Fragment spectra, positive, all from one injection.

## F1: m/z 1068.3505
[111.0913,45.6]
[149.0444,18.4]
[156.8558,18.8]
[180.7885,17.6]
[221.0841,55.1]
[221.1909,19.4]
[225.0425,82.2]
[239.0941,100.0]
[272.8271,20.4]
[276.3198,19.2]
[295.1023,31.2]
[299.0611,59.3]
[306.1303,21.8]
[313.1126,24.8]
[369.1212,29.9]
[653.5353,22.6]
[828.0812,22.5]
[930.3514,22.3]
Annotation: Reads as siloxane background ion. This scan alone may not settle the call. Elutes at 666 s. CE 35.

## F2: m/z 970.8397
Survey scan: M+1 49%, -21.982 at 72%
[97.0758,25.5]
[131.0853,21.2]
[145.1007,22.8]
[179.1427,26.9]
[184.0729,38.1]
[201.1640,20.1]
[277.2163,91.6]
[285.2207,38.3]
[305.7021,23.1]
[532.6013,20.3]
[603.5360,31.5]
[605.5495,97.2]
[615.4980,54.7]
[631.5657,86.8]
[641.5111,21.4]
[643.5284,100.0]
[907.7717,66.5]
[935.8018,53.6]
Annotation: Neutral losses: H2O + NH3 to 935.8018. Small ions: 145.1007 C11H13+, 131.0853 C10H11+, 97.0758 C5H9N2+. Elutes at 669 s. CE 35.

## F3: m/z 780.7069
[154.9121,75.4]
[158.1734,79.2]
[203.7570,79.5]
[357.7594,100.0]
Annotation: Best ion formula, uncertain: C48H94NO6+. This scan alone may not settle the call. Much of the strong signal is not assigned to this ion. Elutes at 667 s. CE 35.

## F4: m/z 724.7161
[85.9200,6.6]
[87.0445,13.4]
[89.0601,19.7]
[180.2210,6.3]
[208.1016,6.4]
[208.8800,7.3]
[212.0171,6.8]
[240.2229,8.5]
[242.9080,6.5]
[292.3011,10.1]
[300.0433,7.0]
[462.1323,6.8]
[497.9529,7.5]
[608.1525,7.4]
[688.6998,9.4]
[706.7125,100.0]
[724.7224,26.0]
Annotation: Best ion formula, uncertain: C46H94NO4+. Elutes at 669 s. CE 35.

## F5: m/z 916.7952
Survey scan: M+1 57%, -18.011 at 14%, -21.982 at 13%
[93.0696,6.4] C7H9+
[95.0853,12.8] C7H11+
[109.1009,7.6] C8H13+
[121.1009,7.7] C9H13+
[135.1165,9.1] C10H15+
[179.1429,5.3] C12H19O+
[261.2211,7.8] C18H29O+
[277.2159,33.2] C18H29O2+
[279.2317,6.5] C18H31O2+
[339.2893,6.2] C21H39O3+
[493.3892,5.6] C30H53O5+
[599.5034,13.5] C39H67O4+
[601.5188,13.6] C39H69O4+
[603.5345,57.4] C39H71O4+
[605.5500,21.6] C39H73O4+
[615.4980,30.5] C39H67O5+
[617.5134,100.0] C39H69O5+
[619.5300,6.7] C39H71O5+
Annotation: Best ion formula, uncertain: C57H106NO7+. Elutes at 671 s. CE 35.

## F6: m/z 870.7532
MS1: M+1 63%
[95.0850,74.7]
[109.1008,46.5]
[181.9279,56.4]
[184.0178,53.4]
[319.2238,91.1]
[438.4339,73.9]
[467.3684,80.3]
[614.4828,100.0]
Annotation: Best ion formula, uncertain: C55H100NO6+. Elutes at 665 s. CE 35.

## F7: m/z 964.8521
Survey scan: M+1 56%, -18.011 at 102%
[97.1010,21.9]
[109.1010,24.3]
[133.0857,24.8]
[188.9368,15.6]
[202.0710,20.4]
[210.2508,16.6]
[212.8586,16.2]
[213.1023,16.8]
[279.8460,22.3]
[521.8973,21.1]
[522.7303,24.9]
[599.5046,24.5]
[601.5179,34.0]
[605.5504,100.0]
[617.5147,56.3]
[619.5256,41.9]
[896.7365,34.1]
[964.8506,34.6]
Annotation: Small ions: 133.0857 C6H13O3+, 109.1010 C8H13+, 97.1010 C7H13+. Elutes at 669 s. CE 35.

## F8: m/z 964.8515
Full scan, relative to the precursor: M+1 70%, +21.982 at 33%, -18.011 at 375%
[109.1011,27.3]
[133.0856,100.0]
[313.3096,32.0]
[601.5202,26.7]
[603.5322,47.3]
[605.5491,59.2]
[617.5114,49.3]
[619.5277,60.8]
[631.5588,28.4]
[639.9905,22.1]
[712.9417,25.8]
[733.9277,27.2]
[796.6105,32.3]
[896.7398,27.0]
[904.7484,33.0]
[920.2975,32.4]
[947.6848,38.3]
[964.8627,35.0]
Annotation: Small ions: 133.0856 C6H13O3+, 109.1011 C8H13+. Elutes at 666 s. CE 35.

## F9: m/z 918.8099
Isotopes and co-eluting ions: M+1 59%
[93.0696,13.9] C7H9+
[95.0852,20.1] C7H11+
[135.1166,13.1] C10H15+
[149.1322,13.4] C11H17+
[243.2101,18.0] C18H27+
[261.2209,50.8] C18H29O+
[577.5189,14.2] C37H69O4+
[599.5029,87.1]
[601.5179,64.1] C39H69O4+
[602.5211,18.5]
[603.5312,35.0] C39H71O4+
[605.5489,100.0] C39H73O4+
[617.5118,26.3] C39H69O5+
[618.5160,17.8]
[619.5222,33.6]
[865.7619,21.3] C57H101O5+
[883.7728,41.4] C57H103O6+
[918.8108,14.5] C57H108NO7+ (precursor)
Annotation: Best ion formula, uncertain: C57H108NO7+. Elutes at 667 s. CE 35.

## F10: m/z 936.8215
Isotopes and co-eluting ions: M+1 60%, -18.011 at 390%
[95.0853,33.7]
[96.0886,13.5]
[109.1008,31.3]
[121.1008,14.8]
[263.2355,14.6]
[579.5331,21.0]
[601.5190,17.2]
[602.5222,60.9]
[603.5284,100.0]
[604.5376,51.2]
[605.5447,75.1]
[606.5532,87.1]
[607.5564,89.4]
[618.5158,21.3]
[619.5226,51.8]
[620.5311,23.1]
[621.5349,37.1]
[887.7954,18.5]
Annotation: Best ion formula, uncertain: C57H110NO8+. Elutes at 668 s. CE 35.

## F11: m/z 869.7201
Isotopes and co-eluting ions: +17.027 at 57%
[95.0852,1.4] C7H11+
[269.2654,1.6]
[319.2249,1.7] C20H31O3+
[321.2372,2.4]
[329.2925,1.6]
[435.1795,1.6]
[467.3726,3.4] C28H51O5+
[468.3768,2.7]
[493.3878,3.4] C30H53O5+
[494.3933,4.5]
[498.8784,1.8]
[513.9692,1.4]
[551.5039,2.4] C35H67O4+
[577.5145,1.9] C35H70NaO4+
[578.5208,6.8]
[587.4642,2.6]
[613.4788,8.1] C37H66NaO5+
[869.7184,100.0] C53H98NaO7+ (precursor)
Annotation: Best ion formula, uncertain: C53H98NaO7+. Elutes at 665 s. CE 35.

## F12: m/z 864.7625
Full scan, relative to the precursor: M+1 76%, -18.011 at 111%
[95.0852,19.1] C7H11+
[107.0852,4.3] C8H11+
[109.1009,10.0] C8H13+
[133.0855,5.5]
[135.1164,5.6] C10H15+
[243.2103,5.6] C18H27+
[261.2214,8.7] C18H29O+
[279.2314,11.5] C18H31O2+
[313.2734,4.5] C19H37O3+
[491.4094,7.5] C31H55O4+
[547.4709,4.6] C35H63O4+
[549.4871,13.7] C35H65O4+
[551.5027,78.4] C35H67O4+
[563.4661,6.9] C35H63O5+
[565.4821,7.5] C35H65O5+
[573.4870,20.2]
[577.5183,19.3] C37H69O4+
[591.4976,100.0] C37H67O5+
Annotation: Best ion formula, uncertain: C53H102NO7+. Elutes at 668 s. CE 35.

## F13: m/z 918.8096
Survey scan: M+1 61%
[93.0697,20.0] C7H9+
[95.0853,30.0] C7H11+
[135.1166,18.2] C10H15+
[261.2213,33.8] C18H29O+
[277.2158,51.8] C18H29O2+
[579.5334,24.9] C37H71O4+
[589.4839,24.6]
[599.5024,70.5]
[601.5171,80.1] C39H69O4+
[603.5340,56.7] C39H71O4+
[604.5364,38.7]
[605.5458,97.6]
[617.5117,68.9] C39H69O5+
[618.5167,60.2]
[619.5247,100.0]
[865.7618,19.3] C57H101O5+
[883.7717,31.1] C57H103O6+
[918.8098,26.1] C57H108NO7+ (precursor)
Annotation: Ion formula C57H108NO7+; adduct and structure open. Elutes at 670 s. CE 35.

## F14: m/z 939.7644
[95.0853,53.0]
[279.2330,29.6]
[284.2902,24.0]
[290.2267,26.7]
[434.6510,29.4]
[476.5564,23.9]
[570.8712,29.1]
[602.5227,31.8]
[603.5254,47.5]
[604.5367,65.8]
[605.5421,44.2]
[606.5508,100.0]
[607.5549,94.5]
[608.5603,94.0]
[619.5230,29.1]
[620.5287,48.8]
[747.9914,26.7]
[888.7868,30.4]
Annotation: Best ion formula, uncertain: C57H104NaO8+. Another ion of the same compound would help confirm this. Elutes at 669 s. CE 35.

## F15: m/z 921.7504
[95.0852,3.3] C7H11+
[109.1009,1.8] C8H13+
[121.1011,1.5] C9H13+
[317.2084,3.5] C18H30NaO3+
[319.2239,3.4] C18H32NaO3+
[578.5228,1.8]
[601.5178,3.7] C39H69O4+
[602.5212,9.1]
[603.5338,8.8] C39H71O4+
[604.5377,12.7]
[605.5501,3.0] C39H73O4+
[606.5533,4.9]
[630.5545,1.5]
[637.4797,2.0] C39H66NaO5+
[639.4954,9.5]
[641.5107,2.1]
[886.7910,4.8]
[921.7504,100.0] C57H102NaO7+ (precursor)
Annotation: Best ion formula, uncertain: C57H102NaO7+. The spectrum may be mixed. Elutes at 669 s. CE 35.

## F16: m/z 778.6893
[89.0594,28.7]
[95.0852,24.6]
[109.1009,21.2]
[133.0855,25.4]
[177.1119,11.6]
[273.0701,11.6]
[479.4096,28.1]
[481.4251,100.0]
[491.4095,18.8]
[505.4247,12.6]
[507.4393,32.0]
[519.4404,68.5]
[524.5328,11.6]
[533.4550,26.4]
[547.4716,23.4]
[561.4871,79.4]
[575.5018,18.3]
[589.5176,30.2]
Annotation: Small ions: 133.0855 C6H13O3+, 109.1009 C8H13+, 95.0852 C7H11+, 89.0594 C4H9O2+. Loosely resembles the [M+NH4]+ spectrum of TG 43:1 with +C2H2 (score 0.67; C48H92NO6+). The spectrum may be mixed. Elutes at 669 s. CE 35.

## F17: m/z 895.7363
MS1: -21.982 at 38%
[95.0851,4.0] C7H11+
[109.1008,2.1] C8H13+
[319.2238,6.0] C18H32NaO3+
[575.5031,1.7] C37H67O4+
[576.5059,3.3]
[577.5177,5.1] C37H69O4+
[578.5220,8.1]
[579.5336,2.1] C37H71O4+
[580.5369,3.9]
[597.4872,4.9] C39H65O4+
[598.4905,10.5] C37H67NaO4+•
[599.5025,3.3] C39H67O4+
[600.5064,4.9]
[603.5341,3.1] C39H71O4+
[604.5378,7.1]
[613.4797,4.9]
[639.4953,6.5] C39H68NaO5+
[895.7347,100.0] C55H100NaO7+ (precursor)
Annotation: Best ion formula, uncertain: C55H100NaO7+. Elutes at 671 s. CE 35.

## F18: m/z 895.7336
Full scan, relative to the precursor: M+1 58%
[95.0853,49.4] C7H11+
[97.1007,38.5] C7H13+
[109.1009,38.2] C8H13+
[158.9702,30.6]
[177.0537,38.5] C10H9O3+
[320.2273,42.3]
[321.2394,52.9] C18H34NaO3+
[494.3936,44.1]
[498.1500,36.8]
[578.5229,60.2]
[580.5300,59.4]
[606.5545,44.8]
[614.4852,72.9] C37H67NaO5+•
[615.4916,100.0]
[640.5007,61.3] C39H69NaO5+•
[641.5073,98.7]
[757.6264,36.4]
[879.7393,46.0]
Annotation: Best ion formula, uncertain: C55H100NaO7+. This scan alone may not settle the call. Elutes at 668 s. CE 35.

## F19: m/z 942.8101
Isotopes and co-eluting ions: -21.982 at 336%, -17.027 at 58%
[95.0853,24.1] C7H11+
[131.0852,17.8] C10H11+
[135.1166,19.5] C10H15+
[179.1425,16.8] C12H19O+
[277.2159,48.4] C18H29O2+
[285.2206,45.3] C20H29O+
[601.5168,17.3] C39H69O4+
[603.5336,29.9] C39H71O4+
[605.5502,100.0] C39H73O4+
[615.4976,68.1] C39H67O5+
[623.5035,20.6]
[625.5201,26.5]
[631.5645,50.5] C41H75O4+
[643.5289,73.3] C41H71O5+
[812.6439,46.5]
[826.6599,84.7]
[907.7736,49.3] C59H103O6+
[924.7686,32.3]
Annotation: Best ion formula, uncertain: C59H108NO7+. Elutes at 669 s. CE 35.

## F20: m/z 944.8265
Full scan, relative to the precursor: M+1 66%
[95.0853,15.4] C7H11+
[121.1008,14.4] C9H13+
[135.1164,13.3] C10H15+
[149.1320,9.1] C11H17+
[179.1427,39.3] C12H19O+
[261.2204,12.6] C18H29O+
[277.2159,53.2] C18H29O2+
[599.5022,22.2] C39H67O4+
[601.5191,10.7] C39H69O4+
[603.5331,26.1] C39H71O4+
[605.5497,80.7] C39H73O4+
[606.5556,9.6]
[615.4974,84.5] C39H67O5+
[617.5131,100.0] C39H69O5+
[627.5333,13.8] C41H71O4+
[631.5651,17.5] C41H75O4+
[909.7867,27.7] C59H105O6+
[944.8198,16.9] C59H110NO7+ (precursor)
Annotation: Best ion formula, uncertain: C59H110NO7+. Elutes at 668 s. CE 35.

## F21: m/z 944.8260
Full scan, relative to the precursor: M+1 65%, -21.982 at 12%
[95.0851,6.3] C7H11+
[105.0696,5.4] C8H9+
[107.0853,7.3] C8H11+
[121.1010,5.5] C9H13+
[135.1166,7.9] C10H15+
[149.1325,6.1] C11H17+
[151.1115,7.7] C10H15O+
[179.1427,11.3] C12H19O+
[277.2158,89.4] C18H29O2+
[599.5023,5.3] C39H67O4+
[603.5338,17.8] C39H71O4+
[605.5488,67.3] C39H73O4+
[615.4974,78.4] C39H67O5+
[617.5128,100.0] C39H69O5+
[631.5633,6.1] C41H75O4+
[645.5402,6.9]
[909.7860,7.1] C59H105O6+
[944.8154,9.7] C59H110NO7+ (precursor)
Annotation: Best ion formula, uncertain: C59H110NO7+. Elutes at 671 s. CE 35.

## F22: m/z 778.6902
[89.0594,100.0]
[95.0854,30.9] C7H11+
[117.0907,26.4] C6H13O2+
[133.0855,97.6]
[134.0890,21.4]
[177.1120,70.6]
[223.8546,21.4]
[233.8072,21.7]
[393.1496,24.1]
[481.4253,58.3] C30H57O4+
[505.4249,57.6] C32H57O4+
[507.4415,38.3]
[519.4394,39.1] C33H59O4+
[521.5099,39.7]
[523.5248,28.7]
[535.4719,29.9] C34H63O4+
[555.2120,26.6]
[575.5026,58.5] C37H67O4+
Annotation: Best ion formula, uncertain: C48H92NO6+. The spectrum may be mixed. Elutes at 666 s. CE 35.

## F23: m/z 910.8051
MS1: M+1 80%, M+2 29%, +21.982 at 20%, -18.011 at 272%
[95.0852,16.5] C7H11+
[109.1008,11.5] C8H13+
[125.0957,5.5] C8H13O+
[263.2364,11.2] C18H31O+
[313.2731,5.9] C19H37O3+
[341.3049,7.0] C21H41O3+
[479.3734,4.2] C29H51O5+
[481.3886,6.6] C29H53O5+
[493.3892,9.9] C30H53O5+
[575.5031,49.4]
[579.5338,100.0] C37H71O4+
[591.4979,21.3]
[603.5342,36.8]
[619.5297,18.5]
Annotation: Best ion formula, uncertain: C55H108NO8+. Elutes at 671 s. CE 35.

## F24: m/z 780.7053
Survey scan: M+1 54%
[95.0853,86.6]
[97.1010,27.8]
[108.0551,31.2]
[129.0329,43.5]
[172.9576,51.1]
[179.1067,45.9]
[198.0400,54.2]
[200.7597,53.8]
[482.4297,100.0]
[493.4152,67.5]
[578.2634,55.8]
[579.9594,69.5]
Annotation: Best ion formula, uncertain: C48H94NO6+. This scan alone may not settle the call. Elutes at 670 s. CE 35.

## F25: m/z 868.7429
[95.0852,30.8] C7H11+
[107.0853,16.4] C8H11+
[109.1010,23.2] C8H13+
[121.1009,22.5] C9H13+
[127.0750,19.2] C7H11O2+
[135.1164,20.0] C10H15+
[465.3574,20.0] C28H49O5+
[467.3726,57.6] C28H51O5+
[493.3887,34.4] C30H53O5+
[549.4885,16.1] C38H63NO+•
[551.5023,42.6] C35H67O4+
[571.4706,60.9] C37H63O4+
[573.4866,42.0] C37H65O4+
[577.5176,100.0] C37H69O4+
[597.4861,56.0] C39H65O4+
[605.5504,47.8] C39H73O4+
[850.6099,20.3]
[851.7109,19.1] C55H95O6+
Annotation: Best ion formula, uncertain: C55H98NO6+. Elutes at 667 s. CE 35.

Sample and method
Organism: Homo sapiens
Acquired on: Obitrap ID-X Tribrid
Decomposition stage: Fresh
Material: tibial bone
Time: 2-10 days (fresh, pre-placement)
Clinical group: deceased body donor
Method: reversed-phase C18, positive ESI, lipidomics
Study: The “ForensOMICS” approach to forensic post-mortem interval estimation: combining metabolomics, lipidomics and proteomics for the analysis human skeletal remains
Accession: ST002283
